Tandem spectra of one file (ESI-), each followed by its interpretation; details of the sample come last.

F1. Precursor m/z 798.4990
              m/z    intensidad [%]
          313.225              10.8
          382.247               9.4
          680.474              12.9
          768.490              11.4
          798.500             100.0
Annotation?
Ion formula probably C38H68N7O11-. A better scan would help confirm this. Estimated probability 0.73.
Fragment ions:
- 313.225 C15H29N4O3-
- 382.247 C18H32N5O4-
- 768.490 C37H66N7O10- (CH2O lost)
- 798.500 C38H68N7O11- precursor

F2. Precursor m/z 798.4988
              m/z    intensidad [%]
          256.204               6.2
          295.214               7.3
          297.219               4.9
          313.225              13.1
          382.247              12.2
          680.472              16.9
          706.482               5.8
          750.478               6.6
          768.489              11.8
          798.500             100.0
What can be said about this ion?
Ion formula probably C38H68N7O11-. Estimated probability 0.68.
Fragment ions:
- 256.204 C13H26N3O2-
- 295.214 C15H27N4O2-
- 297.219 C16H29N2O3-
- 313.225 C15H29N4O3-
- 382.247 C18H32N5O4-
- 750.478 C37H64N7O9- (CH4O2 lost)
- 768.489 C37H66N7O10- (CH2O lost)
- 798.500 C38H68N7O11- precursor

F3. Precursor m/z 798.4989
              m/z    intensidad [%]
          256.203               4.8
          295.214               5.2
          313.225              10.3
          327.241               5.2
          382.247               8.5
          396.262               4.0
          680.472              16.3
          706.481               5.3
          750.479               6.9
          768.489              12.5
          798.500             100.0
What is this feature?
Ion formula probably C38H68N7O11-. Estimated probability 0.68.
Fragment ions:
- 256.203 C13H26N3O2-
- 295.214 C15H27N4O2-
- 313.225 C15H29N4O3-
- 327.241 C16H31N4O3-
- 382.247 C18H32N5O4-
- 396.262 C19H34N5O4-
- 750.479 C37H64N7O9- (CH4O2 lost)
- 768.489 C37H66N7O10- (CH2O lost)
- 798.500 C38H68N7O11- precursor

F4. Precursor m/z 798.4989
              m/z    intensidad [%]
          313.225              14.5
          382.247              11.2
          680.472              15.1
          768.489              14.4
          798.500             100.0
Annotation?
Ion formula probably C38H68N7O11-. A better scan would help confirm this. Estimated probability 0.73.
Fragment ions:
- 313.225 C15H29N4O3-
- 382.247 C18H32N5O4-
- 768.489 C37H66N7O10- (CH2O lost)
- 798.500 C38H68N7O11- precursor

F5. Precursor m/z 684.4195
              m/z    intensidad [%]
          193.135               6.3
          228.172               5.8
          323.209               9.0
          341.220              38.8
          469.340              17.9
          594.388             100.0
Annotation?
Ion formula probably C33H58N5O10-. Estimated probability 0.66.
Fragment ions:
- 193.135 C11H17N2O-
- 228.172 C11H22N3O2-
- 323.209 C16H27N4O3-
- 341.220 C16H29N4O4-
- 469.340 C24H45N4O5-
- 594.388 C30H52N5O7- (C3H6O3 lost)

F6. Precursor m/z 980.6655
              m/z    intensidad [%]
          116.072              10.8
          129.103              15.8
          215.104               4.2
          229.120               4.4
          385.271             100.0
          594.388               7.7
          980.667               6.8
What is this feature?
By mass alone: 129.103 C6H13N2O-, 116.072 C5H10NO2-.

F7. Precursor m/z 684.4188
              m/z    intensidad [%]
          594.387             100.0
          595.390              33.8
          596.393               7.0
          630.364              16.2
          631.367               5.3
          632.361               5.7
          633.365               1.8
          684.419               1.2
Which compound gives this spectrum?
Ion formula probably C33H58N5O10-. Another ion of the same compound would help confirm this. Estimated probability 0.90.
Fragment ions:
- 594.387 C30H52N5O7- (C3H6O3 lost)
- 630.364 C33H50N4O8-•
- 684.419 C33H58N5O10- precursor

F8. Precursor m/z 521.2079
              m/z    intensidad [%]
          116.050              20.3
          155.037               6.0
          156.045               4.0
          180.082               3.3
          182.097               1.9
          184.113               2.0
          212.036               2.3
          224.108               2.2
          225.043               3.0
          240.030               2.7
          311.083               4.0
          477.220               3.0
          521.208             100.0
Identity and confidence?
C32H29N2O5-; most likely C32H30N2O5 as [M-H]-. No structure assigned. A better scan would help confirm this. Estimated probability 0.91.
Ranked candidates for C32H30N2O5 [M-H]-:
- 12% Chaetoglobinol A, CC(C)=CCc1ccc2[nH]cc(C3=C(O)C(=O)C(O)(c4c[nH]c5ccc(CC=C(C)C)cc45)C(=O)C3=O)c2c1
- 3% Chaetoglobinol B, CC(C)=CCc1ccc2c(C3(O)C(=O)C(=O)C(c4c[nH]c5ccc(CC=C(C)C)cc45)=C(O)C3=O)c[nH]c2c1
- 85% something else
Fragment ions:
- 116.050 C8H6N-
- 156.045 C10H6NO-
- 180.082 C13H10N-
- 182.097 C13H12N-
- 184.113 C13H14N-
- 224.108 C15H14NO-
- 225.043 C13H7NO3-•
- 311.083 C20H11N2O2-
- 477.220 C31H29N2O3- (CO2 lost)
- 521.208 C32H29N2O5- precursor

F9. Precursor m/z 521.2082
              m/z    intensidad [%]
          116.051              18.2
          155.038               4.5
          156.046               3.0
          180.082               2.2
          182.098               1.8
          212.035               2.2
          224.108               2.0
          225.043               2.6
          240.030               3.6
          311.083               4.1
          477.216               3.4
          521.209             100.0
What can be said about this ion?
C32H29N2O5-; most likely C32H30N2O5 as [M-H]-. No structure assigned. A better scan would help confirm this. Estimated probability 0.91.
Ranked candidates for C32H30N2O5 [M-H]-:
- 12% Chaetoglobinol A, CC(C)=CCc1ccc2[nH]cc(C3=C(O)C(=O)C(O)(c4c[nH]c5ccc(CC=C(C)C)cc45)C(=O)C3=O)c2c1
- 3% Chaetoglobinol B, CC(C)=CCc1ccc2c(C3(O)C(=O)C(=O)C(c4c[nH]c5ccc(CC=C(C)C)cc45)=C(O)C3=O)c[nH]c2c1
- 85% something else
Fragment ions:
- 116.051 C8H6N-
- 156.046 C10H6NO-
- 180.082 C13H10N-
- 182.098 C13H12N-
- 224.108 C15H14NO-
- 225.043 C13H7NO3-•
- 311.083 C20H11N2O2-
- 521.209 C32H29N2O5- precursor

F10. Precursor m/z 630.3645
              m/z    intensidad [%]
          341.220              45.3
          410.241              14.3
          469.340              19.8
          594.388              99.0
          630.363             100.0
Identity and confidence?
C30H53ClN5O7-; most likely C30H53N5O7 as [M+Cl]-. No structure assigned. Likely class: Peptidomimetics. Estimated probability 0.78.
Ranked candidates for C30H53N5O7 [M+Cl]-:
- 10% emericellamide C, CCCCCCCC1OC(=O)C(C)NC(=O)C(C)NC(=O)C(CC(C)C)NC(=O)C(C(C)C)NC(=O)CNC(=O)C1C
- 9% CCCCCCCC1OC(=O)C(CC(C)C)NC(=O)C(C(C)C)NC(=O)C(C)NC(=O)C(C)NC(=O)CNC(=O)C1C
- 7% emericellamide D, CCCCCCC(C)C1CC(=O)NCC(=O)NC(C(C)C)C(=O)NC(CC(C)C)C(=O)NC(C)C(=O)NC(C)C(=O)O1
- 4% CCCCC(C)C1CC(=O)NCC(=O)NC(C(C)C)C(=O)NC(CC(C)C)C(=O)NC(C)C(=O)NC(C(C)C)C(=O)O1
- 70% something else
Fragment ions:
- 341.220 C16H29N4O4-
- 410.241 C19H32N5O5-
- 469.340 C24H45N4O5-
- 594.388 C30H52N5O7- (HCl lost)
- 630.363 C30H53ClN5O7- precursor

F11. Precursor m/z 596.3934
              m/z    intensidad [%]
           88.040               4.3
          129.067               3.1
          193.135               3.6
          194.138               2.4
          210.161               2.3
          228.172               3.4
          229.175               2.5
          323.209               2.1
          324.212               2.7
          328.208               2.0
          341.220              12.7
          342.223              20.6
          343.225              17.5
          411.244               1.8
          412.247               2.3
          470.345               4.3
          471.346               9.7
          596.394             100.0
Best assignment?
Ion formula probably C30H52N5O7-. What was isolated is the M+2 isotope of that ion.

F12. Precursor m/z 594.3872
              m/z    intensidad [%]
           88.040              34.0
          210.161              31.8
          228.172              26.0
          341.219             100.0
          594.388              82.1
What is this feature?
C30H52N5O7-; most likely C30H53N5O7 as [M-H]-. No structure assigned. Likely class: Peptidomimetics. A better scan would help confirm this. Estimated probability 0.93.
Ranked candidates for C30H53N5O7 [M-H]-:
- 7% emericellamide D, CCCCCCC(C)C1CC(=O)NCC(=O)NC(C(C)C)C(=O)NC(CC(C)C)C(=O)NC(C)C(=O)NC(C)C(=O)O1
- 6% CCCCCCCCC1CC(=O)NCC(=O)NC(C(C)C)C(=O)NC(CC(C)C)C(=O)NC(C)C(=O)NC(C)C(=O)O1 (in silico)
- 5% emericellamide C, CCCCCCCC1OC(=O)C(C)NC(=O)C(C)NC(=O)C(CC(C)C)NC(=O)C(C(C)C)NC(=O)CNC(=O)C1C
- 82% something else
Fragment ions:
- 88.040 C3H6NO2-
- 210.161 C11H20N3O-
- 228.172 C11H22N3O2-
- 341.219 C16H29N4O4-
- 594.388 C30H52N5O7- precursor

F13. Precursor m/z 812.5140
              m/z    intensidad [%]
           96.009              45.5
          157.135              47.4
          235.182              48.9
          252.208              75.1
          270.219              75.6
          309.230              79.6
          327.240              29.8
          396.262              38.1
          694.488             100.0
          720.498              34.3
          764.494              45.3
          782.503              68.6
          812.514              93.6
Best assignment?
Ion formula probably C39H70N7O11-. Estimated probability 0.53.
Fragment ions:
- 96.009 C4H2NO2-
- 157.135 C8H17N2O-
- 235.182 C14H23N2O-
- 252.208 C14H26N3O-
- 270.219 C14H28N3O2-
- 309.230 C16H29N4O2-
- 327.240 C16H31N4O3-
- 396.262 C19H34N5O4-
- 764.494 C38H66N7O9- (CH4O2 lost)
- 782.503 C38H68N7O10- (CH2O lost)
- 812.514 C39H70N7O11- precursor

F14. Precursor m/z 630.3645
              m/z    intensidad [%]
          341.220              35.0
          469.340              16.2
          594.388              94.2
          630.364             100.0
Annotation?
C30H53ClN5O7-; most likely C30H53N5O7 as [M+Cl]-. No structure assigned. Likely class: Peptidomimetics. Estimated probability 0.78.
Ranked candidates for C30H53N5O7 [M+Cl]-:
- 10% emericellamide C, CCCCCCCC1OC(=O)C(C)NC(=O)C(C)NC(=O)C(CC(C)C)NC(=O)C(C(C)C)NC(=O)CNC(=O)C1C
- 9% CCCCCCCC1OC(=O)C(CC(C)C)NC(=O)C(C(C)C)NC(=O)C(C)NC(=O)C(C)NC(=O)CNC(=O)C1C
- 7% emericellamide D, CCCCCCC(C)C1CC(=O)NCC(=O)NC(C(C)C)C(=O)NC(CC(C)C)C(=O)NC(C)C(=O)NC(C)C(=O)O1
- 4% CCCCC(C)C1CC(=O)NCC(=O)NC(C(C)C)C(=O)NC(CC(C)C)C(=O)NC(C)C(=O)NC(C(C)C)C(=O)O1
- 70% something else
Fragment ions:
- 341.220 C16H29N4O4-
- 469.340 C24H45N4O5-
- 594.388 C30H52N5O7- (HCl lost)
- 630.364 C30H53ClN5O7- precursor

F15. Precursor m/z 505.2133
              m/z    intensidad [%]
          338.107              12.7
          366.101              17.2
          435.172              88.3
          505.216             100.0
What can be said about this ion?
C32H29N2O4-; most likely C32H30N2O4 as [M-H]-. No structure assigned. Estimated probability 0.75.
Fragment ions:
- 338.107 C22H14N2O2-•
- 366.101 C23H14N2O3-•
- 435.172 C28H23N2O3- (C4H6O lost)
- 505.216 C32H29N2O4- precursor

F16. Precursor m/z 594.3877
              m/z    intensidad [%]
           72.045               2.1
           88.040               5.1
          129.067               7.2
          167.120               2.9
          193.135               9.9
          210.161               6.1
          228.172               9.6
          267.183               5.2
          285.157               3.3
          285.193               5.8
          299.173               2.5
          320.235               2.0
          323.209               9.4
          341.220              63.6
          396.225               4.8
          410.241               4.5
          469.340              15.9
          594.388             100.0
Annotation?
Tentatively CCCCCCC(C)C1OC(=O)CNC(=O)C(C)NC(=O)C(CC(C)C)NC(=O)C(C(C)C)NC(=O)CNC(=O)C1C or a related isomer (C30H53N5O7, [M-H]-). Likely class: Peptidomimetics. Estimated probability 0.51.
Ranked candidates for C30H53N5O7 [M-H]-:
- 30% emericellamide C, CCCCCCCC1OC(=O)C(C)NC(=O)C(C)NC(=O)C(CC(C)C)NC(=O)C(C(C)C)NC(=O)CNC(=O)C1C
- 7% CCCCCCC(C)C1OC(=O)CNC(=O)C(C)NC(=O)C(CC(C)C)NC(=O)C(C(C)C)NC(=O)CNC(=O)C1C
- 6% emericellamide D, CCCCCCC(C)C1CC(=O)NCC(=O)NC(C(C)C)C(=O)NC(CC(C)C)C(=O)NC(C)C(=O)NC(C)C(=O)O1
- 3% CCCCCC(C)C1OC(=O)C(C)NC(=O)C(C)NC(=O)C(CC(C)C)NC(=O)C(C(C)C)NC(=O)CNC(=O)C1C (in silico)
- 54% something else
Fragment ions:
- 88.040 C3H6NO2-
- 129.067 C5H9N2O2-
- 167.120 C9H15N2O-
- 193.135 C11H17N2O-
- 210.161 C11H20N3O-
- 228.172 C11H22N3O2-
- 267.183 C13H23N4O2-
- 285.157 C12H21N4O4-
- 285.193 C13H25N4O3-
- 323.209 C16H27N4O3-
- 341.220 C16H29N4O4-
- 396.225 C18H30N5O5-
- 410.241 C19H32N5O5-
- 469.340 C24H45N4O5-
- 594.388 C30H52N5O7- precursor

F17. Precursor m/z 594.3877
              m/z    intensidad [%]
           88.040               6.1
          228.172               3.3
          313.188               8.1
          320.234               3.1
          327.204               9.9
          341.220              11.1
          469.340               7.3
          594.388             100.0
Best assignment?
C30H52N5O7-; most likely C30H53N5O7 as [M-H]-. No structure assigned. Likely class: Peptidomimetics. A better scan would help confirm this. Estimated probability 0.93.
Ranked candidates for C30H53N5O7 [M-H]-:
- 7% emericellamide D, CCCCCCC(C)C1CC(=O)NCC(=O)NC(C(C)C)C(=O)NC(CC(C)C)C(=O)NC(C)C(=O)NC(C)C(=O)O1
- 6% CCCCCCCCC1CC(=O)NCC(=O)NC(C(C)C)C(=O)NC(CC(C)C)C(=O)NC(C)C(=O)NC(C)C(=O)O1 (in silico)
- 5% emericellamide C, CCCCCCCC1OC(=O)C(C)NC(=O)C(C)NC(=O)C(CC(C)C)NC(=O)C(C(C)C)NC(=O)CNC(=O)C1C
- 82% something else
Fragment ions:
- 88.040 C3H6NO2-
- 228.172 C11H22N3O2-
- 313.188 C14H25N4O4-
- 320.234 C18H30N3O2-
- 327.204 C15H27N4O4-
- 341.220 C16H29N4O4-
- 469.340 C24H45N4O5-
- 594.388 C30H52N5O7- precursor

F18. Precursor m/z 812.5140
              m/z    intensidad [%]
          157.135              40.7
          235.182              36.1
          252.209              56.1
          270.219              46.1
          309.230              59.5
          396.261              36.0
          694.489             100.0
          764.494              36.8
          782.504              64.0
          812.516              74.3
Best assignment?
Ion formula probably C39H70N7O11-. Estimated probability 0.53.
Fragment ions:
- 157.135 C8H17N2O-
- 235.182 C14H23N2O-
- 252.209 C14H26N3O-
- 270.219 C14H28N3O2-
- 309.230 C16H29N4O2-
- 694.489 C35H64N7O7-
- 764.494 C38H66N7O9- (CH4O2 lost)
- 782.504 C38H68N7O10- (CH2O lost)
- 812.516 C39H70N7O11- precursor

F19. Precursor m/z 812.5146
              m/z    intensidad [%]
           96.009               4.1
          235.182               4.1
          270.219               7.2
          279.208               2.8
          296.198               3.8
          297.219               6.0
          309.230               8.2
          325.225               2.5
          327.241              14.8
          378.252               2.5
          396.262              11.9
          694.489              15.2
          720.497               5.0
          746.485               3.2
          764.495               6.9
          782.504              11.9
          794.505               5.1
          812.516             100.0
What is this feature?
Ion formula probably C39H70N7O11-. Estimated probability 0.59.
Fragment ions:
- 96.009 C4H2NO2-
- 235.182 C14H23N2O-
- 270.219 C14H28N3O2-
- 279.208 C16H27N2O2-
- 296.198 C15H26N3O3-
- 297.219 C16H29N2O3-
- 309.230 C16H29N4O2-
- 325.225 C16H29N4O3-
- 327.241 C16H31N4O3-
- 396.262 C19H34N5O4-
- 764.495 C38H66N7O9- (CH4O2 lost)
- 782.504 C38H68N7O10- (CH2O lost)
- 794.505 C39H68N7O10- (H2O lost)
- 812.516 C39H70N7O11- precursor

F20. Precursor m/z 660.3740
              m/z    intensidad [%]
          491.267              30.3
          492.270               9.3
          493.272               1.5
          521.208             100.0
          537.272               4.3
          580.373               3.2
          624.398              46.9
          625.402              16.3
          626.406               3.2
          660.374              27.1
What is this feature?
Composition C31H55ClN5O8-; not identified further. A better scan would help confirm this.

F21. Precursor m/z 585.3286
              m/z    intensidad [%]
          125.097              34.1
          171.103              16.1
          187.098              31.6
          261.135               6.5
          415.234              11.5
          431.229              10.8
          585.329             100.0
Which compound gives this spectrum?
Ion formula probably C30H49O11-.
Fragment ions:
- 125.097 C8H13O-
- 171.103 C9H15O3-
- 187.098 C9H15O4-
- 261.135 C12H21O6-
- 415.234 C21H35O8-
- 431.229 C21H35O9-
- 585.329 C30H49O11- precursor

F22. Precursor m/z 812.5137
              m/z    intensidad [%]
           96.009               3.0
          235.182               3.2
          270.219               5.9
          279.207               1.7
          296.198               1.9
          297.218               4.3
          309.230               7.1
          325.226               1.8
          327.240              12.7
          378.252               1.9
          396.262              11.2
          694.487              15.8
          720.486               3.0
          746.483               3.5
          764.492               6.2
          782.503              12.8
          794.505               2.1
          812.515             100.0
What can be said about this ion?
Ion formula probably C39H70N7O11-. Estimated probability 0.59.
Fragment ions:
- 96.009 C4H2NO2-
- 235.182 C14H23N2O-
- 270.219 C14H28N3O2-
- 296.198 C15H26N3O3-
- 297.218 C16H29N2O3-
- 309.230 C16H29N4O2-
- 325.226 C18H31NO4-•
- 327.240 C16H31N4O3-
- 378.252 C19H32N5O3-
- 746.483 C38H64N7O8- (CH6O3 lost)
- 764.492 C38H66N7O9- (CH4O2 lost)
- 782.503 C38H68N7O10- (CH2O lost)
- 794.505 C39H68N7O10- (H2O lost)
- 812.515 C39H70N7O11- precursor

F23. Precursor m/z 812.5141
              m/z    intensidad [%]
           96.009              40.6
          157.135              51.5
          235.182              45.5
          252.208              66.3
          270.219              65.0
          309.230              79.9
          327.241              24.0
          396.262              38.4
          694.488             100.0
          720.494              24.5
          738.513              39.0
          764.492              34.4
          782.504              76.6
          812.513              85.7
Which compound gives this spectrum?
Ion formula probably C39H70N7O11-. Estimated probability 0.53.
Fragment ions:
- 96.009 C4H2NO2-
- 157.135 C8H17N2O-
- 235.182 C14H23N2O-
- 252.208 C14H26N3O-
- 270.219 C14H28N3O2-
- 309.230 C16H29N4O2-
- 327.241 C16H31N4O3-
- 738.513 C37H68N7O8- (C2H2O3 lost)
- 764.492 C38H66N7O9- (CH4O2 lost)
- 782.504 C38H68N7O10- (CH2O lost)
- 812.513 C39H70N7O11- precursor

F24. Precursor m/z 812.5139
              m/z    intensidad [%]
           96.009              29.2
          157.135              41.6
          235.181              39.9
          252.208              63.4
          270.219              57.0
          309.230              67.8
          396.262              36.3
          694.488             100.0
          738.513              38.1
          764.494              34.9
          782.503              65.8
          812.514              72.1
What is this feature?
Ion formula probably C39H70N7O11-. Estimated probability 0.53.
Fragment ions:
- 96.009 C4H2NO2-
- 157.135 C8H17N2O-
- 235.181 C14H23N2O-
- 252.208 C14H26N3O-
- 270.219 C14H28N3O2-
- 309.230 C16H29N4O2-
- 738.513 C37H68N7O8- (C2H2O3 lost)
- 764.494 C38H66N7O9- (CH4O2 lost)
- 782.503 C38H68N7O10- (CH2O lost)
- 812.514 C39H70N7O11- precursor

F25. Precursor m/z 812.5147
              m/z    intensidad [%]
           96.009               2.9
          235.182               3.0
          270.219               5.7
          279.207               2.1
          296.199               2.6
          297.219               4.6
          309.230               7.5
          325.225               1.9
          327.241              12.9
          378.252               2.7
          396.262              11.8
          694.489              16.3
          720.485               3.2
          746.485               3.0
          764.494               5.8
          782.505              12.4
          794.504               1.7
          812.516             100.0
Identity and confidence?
Ion formula probably C39H70N7O11-. Estimated probability 0.59.
Fragment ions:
- 96.009 C4H2NO2-
- 235.182 C14H23N2O-
- 270.219 C14H28N3O2-
- 279.207 C16H27N2O2-
- 296.199 C15H26N3O3-
- 297.219 C16H29N2O3-
- 309.230 C16H29N4O2-
- 325.225 C16H29N4O3-
- 327.241 C16H31N4O3-
- 378.252 C19H32N5O3-
- 396.262 C19H34N5O4-
- 694.489 C35H64N7O7-
- 764.494 C38H66N7O9- (CH4O2 lost)
- 782.505 C38H68N7O10- (CH2O lost)
- 794.504 C39H68N7O10- (H2O lost)
- 812.516 C39H70N7O11- precursor
